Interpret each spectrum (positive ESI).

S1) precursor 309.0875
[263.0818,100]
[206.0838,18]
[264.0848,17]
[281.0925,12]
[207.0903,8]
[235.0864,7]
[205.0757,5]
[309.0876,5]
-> [M+H]+ of C17H12N2O4, probably Flazin, O=C(O)c1cc2c([nH]c3ccccc32)c(-c2ccc(CO)o2)n1. Likely class: Harmala alkaloids. It comes off at 4.5 min.
Possible structures for C17H12N2O4 [M+H]+ (probability): 81% Flazin, O=C(O)c1cc2c([nH]c3ccccc32)c(-c2ccc(CO)o2)n1; 19% not listed
Fragment ions: m/z 205.0757 C14H9N2+; m/z 206.0838 C14H10N2+•; m/z 235.0864 C15H11N2O+ loss of C2H2O3; m/z 263.0818 C16H11N2O2+ loss of CH2O2; m/z 281.0925 C16H13N2O3+ loss of CO; m/z 309.0876 C17H13N2O4+ (precursor)

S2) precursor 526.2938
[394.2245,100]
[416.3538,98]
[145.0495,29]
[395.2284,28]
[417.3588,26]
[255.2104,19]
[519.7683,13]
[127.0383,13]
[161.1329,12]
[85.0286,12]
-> Low-mass fragments fit 161.1329 C12H17+, 145.0495 C6H9O4+, 85.0286 C4H5O2+. It comes off at 4.6 min.

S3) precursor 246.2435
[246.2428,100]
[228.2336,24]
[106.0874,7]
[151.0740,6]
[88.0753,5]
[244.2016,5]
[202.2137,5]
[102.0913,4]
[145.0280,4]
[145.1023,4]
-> Ion formula C14H32NO2+; adduct and structure open. This scan alone may not settle the call. It comes off at 5.0 min.

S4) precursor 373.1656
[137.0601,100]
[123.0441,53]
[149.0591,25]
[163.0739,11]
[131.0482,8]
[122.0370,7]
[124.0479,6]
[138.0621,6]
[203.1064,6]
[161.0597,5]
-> Likely formula C21H24O6 ([M+H]+, ion C21H25O6+). It comes off at 5.1 min.
Fragment ions: m/z 123.0441 C7H7O2+; m/z 131.0482 C9H7O+; m/z 137.0601 C8H9O2+; m/z 149.0591 C9H9O2+; m/z 161.0597 C10H9O2+; m/z 203.1064 C13H15O2+

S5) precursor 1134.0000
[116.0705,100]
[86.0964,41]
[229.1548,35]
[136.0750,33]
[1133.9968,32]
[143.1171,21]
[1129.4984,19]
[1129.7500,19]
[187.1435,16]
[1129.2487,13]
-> Low-mass fragments fit 116.0705 C5H10NO2+, 86.0964 C5H12N+. It comes off at 5.3 min.

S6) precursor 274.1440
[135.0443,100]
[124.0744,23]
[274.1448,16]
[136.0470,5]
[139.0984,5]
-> Ion formula C16H20NO3+; adduct and structure open. Likely class: Benzodioxoles. This scan alone may not settle the call. It comes off at 5.5 min.
Fragment ions: m/z 135.0443 C8H7O2+; m/z 274.1448 C16H20NO3+ (precursor)

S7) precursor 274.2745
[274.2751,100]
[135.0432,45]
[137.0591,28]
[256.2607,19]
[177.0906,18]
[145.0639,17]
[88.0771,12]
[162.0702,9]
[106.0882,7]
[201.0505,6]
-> Ion formula C16H36NO2+; adduct and structure open. This scan alone may not settle the call. It comes off at 5.8 min.

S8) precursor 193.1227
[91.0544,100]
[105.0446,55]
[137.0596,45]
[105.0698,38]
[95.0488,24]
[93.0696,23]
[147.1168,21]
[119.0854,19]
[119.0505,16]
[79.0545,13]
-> [M+H]+ of C12H16O2; best candidate, uncertain: Senkyunolide A, CCCCC1OC(=O)C2=C1CCC=C2. It comes off at 5.9 min.
Possible structures for C12H16O2 [M+H]+ (probability): 57% Senkyunolide A, CCCCC1OC(=O)C2=C1CCC=C2; 5% 3-butan-2-yl-4,5-dihydro-3H-2-benzofuran-1-one, CCC(C)C1OC(=O)C2=C1CCC=C2; 38% not listed
Fragment ions: m/z 79.0545 C6H7+; m/z 91.0544 C7H7+; m/z 93.0696 C7H9+; m/z 95.0488 C6H7O+ loss of C6H10O; m/z 105.0698 C8H9+ loss of C4H8O2; m/z 119.0854 C9H11+ loss of C3H6O2; m/z 137.0596 C8H9O2+ loss of C4H8; m/z 147.1168 C11H15+ loss of CH2O2

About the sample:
Source given for the study: food metagenome
MS platform: maXis
Method: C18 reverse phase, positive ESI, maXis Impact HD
Extract: ethanol-water
Material: food
Dataset: GFOP - Food - Plate1-26;28
Keywords: Food, Global FoodOmics, GFOP, Beverage
